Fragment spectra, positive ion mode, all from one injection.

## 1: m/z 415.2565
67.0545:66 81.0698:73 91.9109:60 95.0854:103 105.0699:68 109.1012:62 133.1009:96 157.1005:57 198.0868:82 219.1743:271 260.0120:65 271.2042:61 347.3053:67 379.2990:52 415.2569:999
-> C22H36N2NaO4+; most likely C22H36N2O4 as [M+Na]+. No structure assigned. Another ion of the same compound would help confirm this. (p = 0.79). Retention time: 4.2 min.

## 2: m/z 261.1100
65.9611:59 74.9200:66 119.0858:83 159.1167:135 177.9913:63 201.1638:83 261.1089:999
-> Tentative composition C13H18NaO4+. This scan alone may not settle the call. Retention time: 4.3 min.

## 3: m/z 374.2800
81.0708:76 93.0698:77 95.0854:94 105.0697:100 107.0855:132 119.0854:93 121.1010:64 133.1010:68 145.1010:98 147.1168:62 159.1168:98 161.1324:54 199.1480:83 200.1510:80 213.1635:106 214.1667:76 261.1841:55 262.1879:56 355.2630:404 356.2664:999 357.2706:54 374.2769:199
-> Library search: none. Formula: undetermined. Small ions: 159.1168 C12H15+, 145.1010 C11H13+, 133.1010 C10H13+, 119.0854 C9H11+, 107.0855 C8H11+, 105.0697 C8H9+, 95.0854 C7H11+, 93.0698 C7H9+. Retention time: 4.3 min.

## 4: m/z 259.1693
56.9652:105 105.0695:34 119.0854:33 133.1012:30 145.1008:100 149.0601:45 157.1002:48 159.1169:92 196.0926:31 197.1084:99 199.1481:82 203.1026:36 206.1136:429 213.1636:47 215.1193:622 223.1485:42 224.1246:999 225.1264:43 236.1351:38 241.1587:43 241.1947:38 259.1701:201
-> Tentative composition C17H23O2+. Much of the strong signal is not assigned to this ion. Retention time: 4.5 min.

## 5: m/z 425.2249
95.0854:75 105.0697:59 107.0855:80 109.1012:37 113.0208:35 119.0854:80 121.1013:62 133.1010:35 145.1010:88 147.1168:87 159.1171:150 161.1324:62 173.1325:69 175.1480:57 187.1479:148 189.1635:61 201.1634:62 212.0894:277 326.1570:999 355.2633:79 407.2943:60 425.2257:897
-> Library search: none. Formula: undetermined. Small ions: 173.1325 C13H17+, 159.1171 C12H15+, 147.1168 C11H15+, 145.1010 C11H13+, 121.1013 C9H13+, 119.0854 C9H11+, 107.0855 C8H11+, 95.0854 C7H11+. Retention time: 4.5 min.

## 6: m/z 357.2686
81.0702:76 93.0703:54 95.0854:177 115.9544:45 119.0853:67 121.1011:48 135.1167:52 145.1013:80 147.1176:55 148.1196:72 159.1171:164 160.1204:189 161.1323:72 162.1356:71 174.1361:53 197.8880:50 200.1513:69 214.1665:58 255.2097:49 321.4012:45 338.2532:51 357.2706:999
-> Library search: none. Formula: undetermined. Small ions: 145.1013 C11H13+, 135.1167 C10H15+, 121.1011 C9H13+, 119.0853 C9H11+, 95.0854 C7H11+, 93.0703 C7H9+, 81.0702 C6H9+. Retention time: 4.5 min.

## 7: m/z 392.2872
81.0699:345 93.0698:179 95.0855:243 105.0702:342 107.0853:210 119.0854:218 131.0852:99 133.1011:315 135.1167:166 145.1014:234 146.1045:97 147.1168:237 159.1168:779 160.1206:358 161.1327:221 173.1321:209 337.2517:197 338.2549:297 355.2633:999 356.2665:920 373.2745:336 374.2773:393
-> C24H39O4+; most likely C24H38O4 as [M+H]+. No structure assigned. What was isolated is the M+1 isotope of that ion. (p = 0.76). Retention time: 4.7 min.

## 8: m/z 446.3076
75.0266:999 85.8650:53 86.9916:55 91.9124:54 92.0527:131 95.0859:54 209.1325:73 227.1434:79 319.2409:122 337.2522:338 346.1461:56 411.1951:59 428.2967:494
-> [M+H-2H2O]+ of C27H47NO4S; best candidate, uncertain: CSCCNC(=O)CCC(C)C1CCC2C3C(O)CC4CC(O)CCC4(C)C3CC(O)C12C. (p = 0.63). Retention time: 5.1 min.
Structure candidates for C27H47NO4S [M+H-2H2O]+, most likely first: CSCCNC(=O)CCC(C)C1CCC2C3C(O)CC4CC(O)CCC4(C)C3CC(O)C12C (0.63); something else (0.37)

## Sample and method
Species: Mus musculus
Instrument: Q Exactive
Sample: strain: C57BL/6N; time: day -1; latitude and longitude as deposited: 40.10 N, 107.25 W; social defeat: SHC; setting: chronic disruption of rhythms; method: C18 reverse phase, positive mode, Q Exactive; treatment: vehicle (borate-buffered saline); material: feces
Project: ONR Primary - Stool
Accession: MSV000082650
